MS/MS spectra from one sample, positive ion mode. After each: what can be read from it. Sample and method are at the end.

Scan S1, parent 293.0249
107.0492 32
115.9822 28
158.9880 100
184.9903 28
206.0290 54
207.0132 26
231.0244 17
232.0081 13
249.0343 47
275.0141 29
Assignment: Precursor loses H2O to 275.0141, CO2 to 249.0343. Small ions: 107.0492 C7H7O+. No confident formula. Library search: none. CE 30.

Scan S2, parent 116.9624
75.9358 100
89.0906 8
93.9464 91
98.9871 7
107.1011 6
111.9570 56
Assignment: Likely inorganic or metal-containing ion. Estimated probability 0.80. CE 10.

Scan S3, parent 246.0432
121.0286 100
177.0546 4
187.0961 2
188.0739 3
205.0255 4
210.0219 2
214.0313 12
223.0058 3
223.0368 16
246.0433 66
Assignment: Tentative composition C9H12NO5S+. Estimated probability 0.67. CE 10.
Annotated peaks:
246.0433 = C9H12NO5S+ (precursor)
121.0286 = C7H5O2+

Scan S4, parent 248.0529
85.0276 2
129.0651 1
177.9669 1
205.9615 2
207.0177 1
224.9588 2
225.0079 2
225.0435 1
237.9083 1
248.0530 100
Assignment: Tentative composition C10H11NNaO5+. This ion alone may not settle the call. CE 10.

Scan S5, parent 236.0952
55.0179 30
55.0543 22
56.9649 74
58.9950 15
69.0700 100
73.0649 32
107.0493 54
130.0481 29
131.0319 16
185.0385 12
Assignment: Small ions: 73.0649 C4H9O+, 69.0700 C5H9+, 55.0543 C4H7+, 55.0179 C3H3O+. No confident formula. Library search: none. CE 60.

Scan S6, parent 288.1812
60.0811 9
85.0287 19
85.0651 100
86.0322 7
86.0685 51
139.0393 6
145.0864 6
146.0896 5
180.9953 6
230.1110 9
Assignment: Tentative composition C14H26NO5+. Estimated probability 0.57. CE 30.
Annotated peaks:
145.0864 = C7H13O3+
139.0393 = C7H7O3+
85.0651 = C5H9O+
85.0287 = C4H5O2+
60.0811 = C3H10N+

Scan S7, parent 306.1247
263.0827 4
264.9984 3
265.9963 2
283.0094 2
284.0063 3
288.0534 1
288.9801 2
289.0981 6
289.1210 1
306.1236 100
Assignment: Precursor loses NH3 to 289.0981. No confident formula. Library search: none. CE 10.

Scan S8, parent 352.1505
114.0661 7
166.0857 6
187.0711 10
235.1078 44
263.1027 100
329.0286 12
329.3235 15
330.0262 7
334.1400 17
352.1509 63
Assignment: Tentative composition C16H22N3O6+. Estimated probability 0.77. CE 10.
Annotated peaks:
352.1509 = C16H22N3O6+ (precursor)
334.1400 = C16H20N3O5+
263.1027 = C13H15N2O4+
235.1078 = C12H15N2O3+
187.0711 = C7H11N2O4+
166.0857 = C9H12NO2+
114.0661 = C4H8N3O+

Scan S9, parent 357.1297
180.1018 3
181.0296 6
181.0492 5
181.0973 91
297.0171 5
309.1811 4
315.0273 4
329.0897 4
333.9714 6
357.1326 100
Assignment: Precursor loses C6H8O6 to 181.0973. Candidate ion formulas, none certain: C15H21N2O8+, score 0.76. The first would be C15H20N2O8 as [M+H]+. If C15H21N2O8+: fragments: 181.0973 C9H13N2O2+, 181.0492 C9H9O4+. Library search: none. CE 10.

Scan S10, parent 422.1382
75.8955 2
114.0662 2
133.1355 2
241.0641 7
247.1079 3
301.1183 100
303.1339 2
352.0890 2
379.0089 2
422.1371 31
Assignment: The ion is C19H24N3O6S+. This scan alone may not settle the call. Estimated probability 0.94. CE 10.
Annotated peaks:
422.1371 = C19H24N3O6S+ (precursor)
301.1183 = C16H17N2O4+
241.0641 = C10H13N2O3S+

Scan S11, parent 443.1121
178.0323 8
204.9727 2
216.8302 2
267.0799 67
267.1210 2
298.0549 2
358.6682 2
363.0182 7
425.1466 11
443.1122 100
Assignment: Precursor loses C6H8O6 to 267.0799. Candidate ion formulas, none certain: C18H23N2O9S+, score 0.12. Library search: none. CE 10.

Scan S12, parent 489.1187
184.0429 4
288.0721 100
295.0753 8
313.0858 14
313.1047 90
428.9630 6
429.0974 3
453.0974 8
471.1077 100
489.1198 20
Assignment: Precursor loses H2O to 471.1077, C6H8O6 to 313.0858. No confident formula. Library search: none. CE 10.

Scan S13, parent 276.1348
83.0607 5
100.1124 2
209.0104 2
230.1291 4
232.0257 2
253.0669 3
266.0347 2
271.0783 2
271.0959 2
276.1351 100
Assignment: Precursor loses CH2O2 to 230.1291. Small ions: 100.1124 C6H14N+, 83.0607 C4H7N2+. No confident formula. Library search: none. CE 15.

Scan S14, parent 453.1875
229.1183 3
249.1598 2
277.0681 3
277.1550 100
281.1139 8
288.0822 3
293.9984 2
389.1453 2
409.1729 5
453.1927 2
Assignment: C21H29N2O9+; most likely C21H28N2O9 as [M+H]+. No structure assigned. This scan alone may not settle the call. Estimated probability 0.85. CE 15.
Annotated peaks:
453.1927 = C21H29N2O9+ (precursor)
281.1139 = C13H17N2O5+
277.1550 = C15H21N2O3+
Candidates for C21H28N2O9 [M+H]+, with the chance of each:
CC(C)CC1NC(=O)C(Cc2ccc(OC3OC(C(=O)O)C(O)C(O)C3O)cc2)NC1=O (in silico), p=17%
not listed, p=83%

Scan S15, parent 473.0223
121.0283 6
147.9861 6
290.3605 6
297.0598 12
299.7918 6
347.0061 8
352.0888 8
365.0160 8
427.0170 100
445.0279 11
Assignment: Precursor loses CO to 445.0279, CH2O2 to 427.0170. Small ions: 121.0283 C7H5O2+. No confident formula. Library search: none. CE 15.

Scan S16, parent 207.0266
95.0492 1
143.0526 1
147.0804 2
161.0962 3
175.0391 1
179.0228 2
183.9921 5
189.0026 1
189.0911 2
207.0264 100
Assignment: Tentative composition C8H8NaO5+. This scan alone may not settle the call. CE 15.

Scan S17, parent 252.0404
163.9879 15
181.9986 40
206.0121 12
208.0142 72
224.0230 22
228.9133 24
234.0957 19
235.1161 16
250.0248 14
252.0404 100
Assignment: No confident formula. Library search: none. CE 20.

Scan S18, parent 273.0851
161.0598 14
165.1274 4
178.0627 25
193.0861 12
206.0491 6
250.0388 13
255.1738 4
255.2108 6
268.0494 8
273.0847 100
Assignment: No confident formula. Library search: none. CE 20.

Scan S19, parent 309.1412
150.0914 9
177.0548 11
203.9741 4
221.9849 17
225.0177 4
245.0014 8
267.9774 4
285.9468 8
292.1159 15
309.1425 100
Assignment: Precursor loses NH3 to 292.1159. Small ions: 150.0914 C9H12NO+. No confident formula. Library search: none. CE 20.

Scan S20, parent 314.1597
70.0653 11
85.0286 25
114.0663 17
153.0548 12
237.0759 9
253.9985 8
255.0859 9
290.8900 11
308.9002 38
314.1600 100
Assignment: Precursor loses C3H9N to 255.0859. Small ions: 153.0548 C8H9O3+, 114.0663 C4H8N3O+, 85.0286 C4H5O2+, 70.0653 C4H8N+. Possible markers: 70.0653 (proline immonium). No confident formula. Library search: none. CE 20.

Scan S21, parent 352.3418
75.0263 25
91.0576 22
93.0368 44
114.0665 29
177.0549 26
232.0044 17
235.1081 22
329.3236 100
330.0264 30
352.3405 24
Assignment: Small ions: 114.0665 C4H8N3O+. No confident formula. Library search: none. CE 20.

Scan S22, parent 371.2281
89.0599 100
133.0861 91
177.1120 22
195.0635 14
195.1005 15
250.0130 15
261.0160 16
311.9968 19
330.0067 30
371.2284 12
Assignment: Tentative composition C16H35O9+. Estimated probability 0.90. CE 20.
Annotated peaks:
371.2284 = C16H35O9+ (precursor)
177.1120 = C8H17O4+
133.0861 = C6H13O3+
89.0599 = C4H9O2+

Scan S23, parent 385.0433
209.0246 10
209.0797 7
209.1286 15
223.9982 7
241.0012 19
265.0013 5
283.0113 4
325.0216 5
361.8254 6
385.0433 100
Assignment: Precursor loses C2H4O2 to 325.0216. No confident formula. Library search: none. CE 20.

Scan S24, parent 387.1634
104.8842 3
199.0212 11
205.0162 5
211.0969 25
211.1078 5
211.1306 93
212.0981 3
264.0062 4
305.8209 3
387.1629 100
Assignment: Tentative composition C16H28NaO9+. Estimated probability 0.75. CE 20.
Annotated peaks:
387.1629 = C16H28NaO9+ (precursor)
211.1306 = C10H20NaO3+
211.0969 = C11H15O4+
199.0212 = C6H8NaO6+

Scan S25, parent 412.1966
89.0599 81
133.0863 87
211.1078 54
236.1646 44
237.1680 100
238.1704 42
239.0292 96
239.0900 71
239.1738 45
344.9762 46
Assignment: The ion is C20H30NO8+. This scan alone may not settle the call. CE 20.

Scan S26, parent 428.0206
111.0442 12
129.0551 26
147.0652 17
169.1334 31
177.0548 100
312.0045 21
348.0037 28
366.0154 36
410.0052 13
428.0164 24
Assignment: Small ions: 169.1334 C9H17N2O+, 147.0652 C6H11O4+, 129.0551 C6H9O3+, 111.0442 C6H7O2+. No confident formula. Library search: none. CE 20.

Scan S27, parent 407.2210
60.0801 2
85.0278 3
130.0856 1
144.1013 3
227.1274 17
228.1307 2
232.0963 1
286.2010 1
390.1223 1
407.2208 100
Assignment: C18H35N2O6S+; most likely C18H34N2O6S as [M+H]+. No structure assigned. Estimated probability 0.77. CE 20.
Annotated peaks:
407.2208 = C18H35N2O6S+ (precursor)
286.2010 = C15H28NO4+
227.1274 = C12H19O4+
144.1013 = C7H14NO2+
130.0856 = C6H12NO2+
85.0278 = C4H5O2+
60.0801 = C3H10N+

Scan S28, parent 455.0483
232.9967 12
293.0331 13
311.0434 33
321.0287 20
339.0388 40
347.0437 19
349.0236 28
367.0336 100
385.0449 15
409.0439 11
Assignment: Likely metal adduct ion. Estimated probability 0.62. CE 20.

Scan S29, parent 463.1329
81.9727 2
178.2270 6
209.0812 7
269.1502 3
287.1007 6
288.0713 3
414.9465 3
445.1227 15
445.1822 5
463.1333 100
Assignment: Tentative composition C19H24N2NaO10+. This scan alone may not settle the call. Estimated probability 0.80. CE 20.
Annotated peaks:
463.1333 = C19H24N2NaO10+ (precursor)
445.1227 = C19H22N2NaO9+
288.0713 = C11H14NO8+
287.1007 = C13H16N2NaO4+
269.1502 = C13H21N2O4+
209.0812 = C11H13O4+

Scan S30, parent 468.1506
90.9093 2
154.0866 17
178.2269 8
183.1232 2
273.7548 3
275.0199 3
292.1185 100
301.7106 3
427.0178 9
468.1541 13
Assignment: Precursor loses C6H8O6 to 292.1185. Candidate ion formulas, none certain: C21H26NO11+, score 0.76. The first would be C21H22O11 as [M+NH4]+. If C21H26NO11+: assigned ions: 292.1185 C15H18NO5+, 154.0866 C8H12NO2+. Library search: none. CE 20.

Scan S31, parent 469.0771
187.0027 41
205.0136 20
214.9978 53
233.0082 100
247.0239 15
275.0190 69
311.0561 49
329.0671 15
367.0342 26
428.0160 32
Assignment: Tentative composition C23H17O11+. Estimated probability 0.84. CE 20.
Annotated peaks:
329.0671 = C17H13O7+
311.0561 = C17H11O6+
275.0190 = C13H7O7+
247.0239 = C12H7O6+

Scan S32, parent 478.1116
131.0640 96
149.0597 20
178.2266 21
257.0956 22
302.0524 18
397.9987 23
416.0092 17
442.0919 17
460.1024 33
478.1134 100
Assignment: Precursor loses H2O to 460.1024. No confident formula. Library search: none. CE 20.

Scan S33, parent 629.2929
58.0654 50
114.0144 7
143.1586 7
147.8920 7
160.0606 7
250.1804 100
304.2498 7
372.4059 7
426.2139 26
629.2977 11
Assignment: Precursor loses C8H13NO5 to 426.2139. Small ions: 160.0606 C6H10NO4+, 58.0654 C3H8N+. No confident formula. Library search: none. CE 20.

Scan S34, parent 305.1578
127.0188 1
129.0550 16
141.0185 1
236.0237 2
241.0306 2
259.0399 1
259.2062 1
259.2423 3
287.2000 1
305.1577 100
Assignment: No confident formula. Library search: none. CE 25.

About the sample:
Source given for the study: Homo sapiens
Data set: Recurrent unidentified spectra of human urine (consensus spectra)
